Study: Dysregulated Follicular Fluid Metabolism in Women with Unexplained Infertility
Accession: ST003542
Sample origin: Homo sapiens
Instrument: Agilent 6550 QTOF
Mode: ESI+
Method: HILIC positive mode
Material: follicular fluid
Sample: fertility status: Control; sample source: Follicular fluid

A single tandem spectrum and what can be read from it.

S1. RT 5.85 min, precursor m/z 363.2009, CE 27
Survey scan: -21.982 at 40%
363.201 (1000) (C21H28N2NaO2+ (precursor))
113.106 (409) (C6H13N2+)
345.188 (179)
327.180 (159)
156.149 (85)
279.132 (84)
130.134 (72)
100.075 (62) (C5H10NO+)
140.119 (53)
320.161 (51)
346.193 (51)
125.093 (50) (C6H14NaO+)
361.332 (49)
177.152 (49)
238.106 (37)
129.099 (36)
127.085 (35) (C6H11N2O+)
154.129 (33)
168.134 (32) (C8H19NNaO+ (C13H9NO lost))
146.127 (32)
220.163 (31)
158.960 (31)
Result: Ion formula probably C21H28N2NaO2+. This ion alone may not settle the call. (p = 0.65)
